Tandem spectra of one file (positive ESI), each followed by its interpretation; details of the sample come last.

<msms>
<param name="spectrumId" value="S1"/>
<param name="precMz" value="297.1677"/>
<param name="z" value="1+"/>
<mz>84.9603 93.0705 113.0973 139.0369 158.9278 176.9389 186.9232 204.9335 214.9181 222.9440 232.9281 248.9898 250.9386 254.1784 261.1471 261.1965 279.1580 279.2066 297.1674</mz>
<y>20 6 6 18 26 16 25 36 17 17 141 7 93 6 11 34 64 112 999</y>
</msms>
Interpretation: Likely inorganic or metal-containing ion. A better scan would help confirm this. Retention time: 5.0 min.

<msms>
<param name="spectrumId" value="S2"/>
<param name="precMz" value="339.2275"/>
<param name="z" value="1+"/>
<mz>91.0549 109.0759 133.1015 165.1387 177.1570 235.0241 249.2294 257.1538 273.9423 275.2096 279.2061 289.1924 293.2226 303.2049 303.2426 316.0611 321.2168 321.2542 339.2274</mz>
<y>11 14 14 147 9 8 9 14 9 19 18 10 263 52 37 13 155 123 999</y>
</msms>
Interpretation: Likely formula C18H30N2O4 ([M+H]+, ion C18H31N2O4+). A better scan would help confirm this. Retention time: 5.3 min.
Peaks:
91.0549 C7H7+
109.0759 C6H9N2+
133.1015 C10H13+
165.1387 C10H17N2+ (loss of C8H14O4)
257.1538 C17H21O2+ (loss of CH10N2O2)
293.2226 C17H29N2O2+ (loss of CH2O2)
339.2274 precursor

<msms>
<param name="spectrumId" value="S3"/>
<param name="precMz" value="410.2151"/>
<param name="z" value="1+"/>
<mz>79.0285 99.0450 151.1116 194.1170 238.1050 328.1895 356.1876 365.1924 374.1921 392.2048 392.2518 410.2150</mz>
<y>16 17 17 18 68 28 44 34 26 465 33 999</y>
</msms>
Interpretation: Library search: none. Candidate ion formulas, none certain: C16H32N3O9+, score 0.16. Losses from the precursor: H2O to 392.2048. Retention time: 5.4 min.

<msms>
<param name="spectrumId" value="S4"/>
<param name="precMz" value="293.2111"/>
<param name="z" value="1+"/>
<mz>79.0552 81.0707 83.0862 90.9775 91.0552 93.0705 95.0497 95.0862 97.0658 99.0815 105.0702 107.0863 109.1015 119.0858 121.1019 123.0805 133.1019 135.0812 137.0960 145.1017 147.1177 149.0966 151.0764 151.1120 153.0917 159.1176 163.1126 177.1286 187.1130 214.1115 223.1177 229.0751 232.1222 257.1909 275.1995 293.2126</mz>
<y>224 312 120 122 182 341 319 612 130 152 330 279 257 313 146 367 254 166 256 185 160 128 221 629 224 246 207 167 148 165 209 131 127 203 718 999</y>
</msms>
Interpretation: Composition C18H29O3+; not identified further. Retention time: 5.4 min.
Peaks:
79.0552 C6H7+
81.0707 C6H9+
83.0862 C6H11+
91.0552 C7H7+
93.0705 C7H9+
95.0497 C6H7O+ (loss of C12H22O2)
95.0862 C7H11+ (loss of C11H18O3)
97.0658 C6H9O+ (loss of C12H20O2)
99.0815 C6H11O+ (loss of C12H18O2)
105.0702 C8H9+ (loss of C10H20O3)
107.0863 C8H11+ (loss of C10H18O3)
109.1015 C8H13+ (loss of C10H16O3)
119.0858 C9H11+ (loss of C9H18O3)
121.1019 C9H13+ (loss of C9H16O3)
123.0805 C8H11O+ (loss of C10H18O2)
133.1019 C10H13+ (loss of C8H16O3)
135.0812 C9H11O+ (loss of C9H18O2)
137.0960 C9H13O+ (loss of C9H16O2)
145.1017 C11H13+ (loss of C7H16O3)
147.1177 C11H15+ (loss of C7H14O3)
149.0966 C10H13O+ (loss of C8H16O2)
151.0764 C9H11O2+ (loss of C9H18O)
151.1120 C10H15O+ (loss of C8H14O2)
153.0917 C9H13O2+ (loss of C9H16O)
159.1176 C12H15+ (loss of C6H14O3)
163.1126 C11H15O+ (loss of C7H14O2)
177.1286 C12H17O+ (loss of C6H12O2)
257.1909 C18H25O+ (loss of 2 H2O)
293.2126 precursor

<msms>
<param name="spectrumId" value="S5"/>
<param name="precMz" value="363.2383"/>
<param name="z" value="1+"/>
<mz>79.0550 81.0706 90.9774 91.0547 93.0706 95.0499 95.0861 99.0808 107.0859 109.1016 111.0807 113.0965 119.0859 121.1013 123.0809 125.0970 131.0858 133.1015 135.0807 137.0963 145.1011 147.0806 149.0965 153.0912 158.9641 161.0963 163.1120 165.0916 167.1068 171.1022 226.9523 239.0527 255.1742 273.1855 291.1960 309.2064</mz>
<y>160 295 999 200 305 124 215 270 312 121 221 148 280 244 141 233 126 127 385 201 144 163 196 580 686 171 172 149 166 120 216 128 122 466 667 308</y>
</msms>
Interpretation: Likely formula C18H34O7 ([M+H]+, ion C18H35O7+). Retention time: 5.3 min.
Peaks:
79.0550 C6H7+
81.0706 C6H9+
91.0547 C7H7+
93.0706 C7H9+
95.0499 C6H7O+
95.0861 C7H11+
99.0808 C6H11O+
107.0859 C8H11+
109.1016 C8H13+
111.0807 C7H11O+
113.0965 C7H13O+
119.0859 C9H11+
121.1013 C9H13+
123.0809 C8H11O+
125.0970 C8H13O+
131.0858 C10H11+
133.1015 C10H13+
135.0807 C9H11O+
137.0963 C9H13O+
145.1011 C11H13+
147.0806 C10H11O+
149.0965 C10H13O+
153.0912 C9H13O2+
161.0963 C11H13O+
163.1120 C11H15O+
165.0916 C10H13O2+ (loss of C8H22O5)
167.1068 C10H15O2+ (loss of C8H20O5)
171.1022 C9H15O3+ (loss of C9H20O4)
273.1855 C18H25O2+ (loss of H10O5)
291.1960 C18H27O3+ (loss of H8O4)
309.2064 C18H29O4+ (loss of 3 H2O)

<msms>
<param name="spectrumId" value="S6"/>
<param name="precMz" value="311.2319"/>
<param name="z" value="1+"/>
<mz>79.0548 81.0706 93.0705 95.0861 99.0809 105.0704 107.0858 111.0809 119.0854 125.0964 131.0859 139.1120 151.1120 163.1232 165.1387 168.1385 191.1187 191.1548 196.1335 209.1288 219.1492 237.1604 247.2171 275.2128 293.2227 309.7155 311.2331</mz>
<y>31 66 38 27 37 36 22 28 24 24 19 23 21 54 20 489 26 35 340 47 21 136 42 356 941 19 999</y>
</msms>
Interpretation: Likely formula C17H30N2O3 ([M+H]+, ion C17H31N2O3+). Retention time: 5.2 min.
Peaks:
81.0706 C6H9+
163.1232 C10H15N2+ (loss of C7H16O3)
168.1385 C10H18NO+ (loss of C7H13NO2)
196.1335 C11H18NO2+ (loss of C6H13NO)
209.1288 C11H17N2O2+ (loss of C6H14O)
237.1604 C13H21N2O2+ (loss of C4H10O)
247.2171 C16H27N2+ (loss of CH2O2 + H2O)
275.2128 C17H27N2O+ (loss of 2 H2O)
293.2227 C17H29N2O2+ (loss of H2O)
311.2331 precursor

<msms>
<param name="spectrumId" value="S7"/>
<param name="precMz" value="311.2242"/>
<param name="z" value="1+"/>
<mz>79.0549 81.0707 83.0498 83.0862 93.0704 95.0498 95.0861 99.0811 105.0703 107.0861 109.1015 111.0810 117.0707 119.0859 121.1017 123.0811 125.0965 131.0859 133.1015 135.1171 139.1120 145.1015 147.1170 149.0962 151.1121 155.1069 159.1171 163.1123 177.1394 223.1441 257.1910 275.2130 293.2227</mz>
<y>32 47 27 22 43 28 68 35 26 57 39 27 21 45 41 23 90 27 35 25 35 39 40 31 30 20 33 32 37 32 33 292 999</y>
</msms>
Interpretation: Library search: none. Formula: undetermined. Fragments with one fitting formula: 107.0861 C8H11+, 95.0861 C7H11+. Retention time: 5.4 min.

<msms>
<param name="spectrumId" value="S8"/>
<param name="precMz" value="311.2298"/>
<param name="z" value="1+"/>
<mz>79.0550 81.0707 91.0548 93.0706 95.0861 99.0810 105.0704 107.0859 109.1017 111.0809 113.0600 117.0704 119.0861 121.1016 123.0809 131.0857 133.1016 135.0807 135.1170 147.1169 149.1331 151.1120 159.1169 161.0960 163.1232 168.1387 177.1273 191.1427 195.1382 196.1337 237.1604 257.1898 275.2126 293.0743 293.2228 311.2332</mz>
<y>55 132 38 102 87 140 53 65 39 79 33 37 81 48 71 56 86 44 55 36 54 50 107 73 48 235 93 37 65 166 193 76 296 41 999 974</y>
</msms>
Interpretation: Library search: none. Formula: undetermined. Fragments with one fitting formula: 111.0809 C7H11O+, 107.0859 C8H11+, 105.0704 C8H9+, 99.0810 C6H11O+, 95.0861 C7H11+, 93.0706 C7H9+, 81.0707 C6H9+, 79.0550 C6H7+. Retention time: 5.3 min.

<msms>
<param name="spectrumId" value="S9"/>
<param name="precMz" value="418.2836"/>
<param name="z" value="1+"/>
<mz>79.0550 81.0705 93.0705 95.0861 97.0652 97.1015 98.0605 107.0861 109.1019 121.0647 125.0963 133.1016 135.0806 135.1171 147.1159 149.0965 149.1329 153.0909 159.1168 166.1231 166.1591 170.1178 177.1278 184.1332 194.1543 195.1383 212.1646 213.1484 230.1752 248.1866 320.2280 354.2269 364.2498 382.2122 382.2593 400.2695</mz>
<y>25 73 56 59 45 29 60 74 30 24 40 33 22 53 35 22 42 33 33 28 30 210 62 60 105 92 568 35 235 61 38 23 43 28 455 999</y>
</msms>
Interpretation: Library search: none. Formula: undetermined. Fragments with one fitting formula: 135.1171 C10H15+, 107.0861 C8H11+, 98.0605 C5H8NO+, 95.0861 C7H11+, 93.0705 C7H9+, 81.0705 C6H9+. Retention time: 5.6 min.

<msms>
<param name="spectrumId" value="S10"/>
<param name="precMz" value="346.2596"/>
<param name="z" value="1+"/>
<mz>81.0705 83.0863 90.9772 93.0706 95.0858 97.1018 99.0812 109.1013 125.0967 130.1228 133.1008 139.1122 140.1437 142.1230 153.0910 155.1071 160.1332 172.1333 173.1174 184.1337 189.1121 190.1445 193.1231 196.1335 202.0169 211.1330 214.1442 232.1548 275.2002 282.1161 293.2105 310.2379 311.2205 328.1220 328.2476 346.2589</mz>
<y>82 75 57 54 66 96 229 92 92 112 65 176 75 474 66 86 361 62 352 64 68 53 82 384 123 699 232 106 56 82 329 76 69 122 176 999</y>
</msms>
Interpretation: Likely formula C18H35NO5 ([M+H]+, ion C18H36NO5+). Retention time: 5.4 min.
Peaks:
81.0705 C6H9+
83.0863 C6H11+
93.0706 C7H9+
95.0858 C7H11+
97.1018 C7H13+
99.0812 C6H11O+
109.1013 C8H13+
125.0967 C8H13O+
130.1228 C7H16NO+
133.1008 C10H13+
139.1122 C9H15O+
140.1437 C9H18N+
142.1230 C8H16NO+
153.0910 C9H13O2+ (loss of C9H23NO3)
155.1071 C9H15O2+ (loss of C9H21NO3)
160.1332 C8H18NO2+ (loss of C10H18O3)
172.1333 C9H18NO2+ (loss of C9H18O3)
173.1174 C9H17O3+ (loss of C9H19NO2)
184.1337 C10H18NO2+ (loss of C8H18O3)
189.1121 C9H17O4+ (loss of C9H19NO)
190.1445 C9H20NO3+ (loss of C9H16O2)
214.1442 C11H20NO3+ (loss of C7H16O2)
232.1548 C11H22NO4+ (loss of C7H14O)
310.2379 C18H32NO3+ (loss of 2 H2O)
346.2589 precursor

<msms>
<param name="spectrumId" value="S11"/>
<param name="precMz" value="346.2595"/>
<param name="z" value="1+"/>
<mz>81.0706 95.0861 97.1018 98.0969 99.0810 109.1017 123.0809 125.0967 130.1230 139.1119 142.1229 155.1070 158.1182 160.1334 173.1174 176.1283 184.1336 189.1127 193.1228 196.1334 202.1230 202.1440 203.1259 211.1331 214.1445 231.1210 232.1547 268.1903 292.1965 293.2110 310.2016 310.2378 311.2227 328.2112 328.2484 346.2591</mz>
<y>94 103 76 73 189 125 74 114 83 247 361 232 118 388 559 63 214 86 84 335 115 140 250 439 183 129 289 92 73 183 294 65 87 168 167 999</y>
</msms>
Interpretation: Likely formula C18H35NO5 ([M+H]+, ion C18H36NO5+). Retention time: 5.6 min.
Peaks:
81.0706 C6H9+
95.0861 C7H11+
97.1018 C7H13+
98.0969 C6H12N+
99.0810 C6H11O+
109.1017 C8H13+
123.0809 C8H11O+
125.0967 C8H13O+
130.1230 C7H16NO+
139.1119 C9H15O+
142.1229 C8H16NO+
155.1070 C9H15O2+ (loss of C9H21NO3)
158.1182 C8H16NO2+ (loss of C10H20O3)
160.1334 C8H18NO2+ (loss of C10H18O3)
173.1174 C9H17O3+ (loss of C9H19NO2)
176.1283 C8H18NO3+ (loss of C10H18O2)
184.1336 C10H18NO2+ (loss of C8H18O3)
189.1127 C9H17O4+ (loss of C9H19NO)
202.1440 C10H20NO3+ (loss of C8H16O2)
214.1445 C11H20NO3+ (loss of C7H16O2)
232.1547 C11H22NO4+ (loss of C7H14O)
293.2110 C18H29O3+ (loss of 2 H2O + NH3)
310.2378 C18H32NO3+ (loss of 2 H2O)
311.2227 C18H31O4+ (loss of H2O + NH3)
328.2484 C18H34NO4+ (loss of H2O)
346.2591 precursor

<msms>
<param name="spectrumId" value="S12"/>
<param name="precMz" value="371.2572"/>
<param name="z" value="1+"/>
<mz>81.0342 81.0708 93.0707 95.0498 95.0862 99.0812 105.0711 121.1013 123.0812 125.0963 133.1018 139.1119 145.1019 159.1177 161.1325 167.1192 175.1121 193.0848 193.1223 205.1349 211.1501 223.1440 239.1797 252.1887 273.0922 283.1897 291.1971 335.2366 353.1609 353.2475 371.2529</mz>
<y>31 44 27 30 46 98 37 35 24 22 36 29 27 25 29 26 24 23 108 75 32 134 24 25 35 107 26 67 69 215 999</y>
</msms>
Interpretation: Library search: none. Formula: undetermined. Losses from the precursor: H2O to 353.2475, 2 H2O to 335.2366. Fragments with one fitting formula: 167.1192 C9H15N2O+, 161.1325 C12H17+, 159.1177 C12H15+, 145.1019 C11H13+, 133.1018 C10H13+, 123.0812 C8H11O+, 121.1013 C9H13+, 99.0812 C6H11O+, 95.0862 C7H11+, 95.0498 C6H7O+, 93.0707 C7H9+, 81.0708 C6H9+, 81.0342 C5H5O+. Retention time: 5.5 min.

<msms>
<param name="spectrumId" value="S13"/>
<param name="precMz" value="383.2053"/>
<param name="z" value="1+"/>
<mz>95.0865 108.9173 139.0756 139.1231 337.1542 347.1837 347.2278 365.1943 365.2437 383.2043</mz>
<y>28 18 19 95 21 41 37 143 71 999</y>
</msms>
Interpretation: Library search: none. Formula: undetermined. Fragments with one fitting formula: 139.1231 C8H15N2+, 95.0865 C7H11+. Retention time: 5.5 min.

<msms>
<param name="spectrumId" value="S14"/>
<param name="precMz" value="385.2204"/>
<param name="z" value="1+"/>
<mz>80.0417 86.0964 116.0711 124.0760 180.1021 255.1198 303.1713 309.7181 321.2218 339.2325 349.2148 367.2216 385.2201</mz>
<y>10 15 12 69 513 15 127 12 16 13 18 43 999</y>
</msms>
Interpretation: Best ion formula, uncertain: C18H34NaO7+. This ion alone may not settle the call. Retention time: 4.8 min.

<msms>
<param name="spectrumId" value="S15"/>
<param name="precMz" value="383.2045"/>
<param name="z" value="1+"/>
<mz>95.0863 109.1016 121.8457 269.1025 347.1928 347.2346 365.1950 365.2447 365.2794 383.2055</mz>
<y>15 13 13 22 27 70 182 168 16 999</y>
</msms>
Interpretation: Best ion formula, uncertain: C18H32NaO7+. Retention time: 5.4 min.

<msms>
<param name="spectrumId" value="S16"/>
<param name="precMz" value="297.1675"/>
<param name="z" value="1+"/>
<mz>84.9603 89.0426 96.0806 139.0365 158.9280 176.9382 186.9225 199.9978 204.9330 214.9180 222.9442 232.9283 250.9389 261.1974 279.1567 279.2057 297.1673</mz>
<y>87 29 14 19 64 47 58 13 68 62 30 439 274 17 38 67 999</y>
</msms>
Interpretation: Likely inorganic or metal-containing ion. Retention time: 5.1 min.

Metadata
Species: Mus musculus
Acquired on: Q Exactive
Preparation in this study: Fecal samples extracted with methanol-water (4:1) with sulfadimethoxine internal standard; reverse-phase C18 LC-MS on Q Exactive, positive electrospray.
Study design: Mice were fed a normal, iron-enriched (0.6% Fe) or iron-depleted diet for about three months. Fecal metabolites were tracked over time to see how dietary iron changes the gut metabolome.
Treatment: iron-enriched diet (0.6% Fe)
Time: day 75
Health: healthy
Method: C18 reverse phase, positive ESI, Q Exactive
Extract: methanol-water (4:1)
Material: feces
Project: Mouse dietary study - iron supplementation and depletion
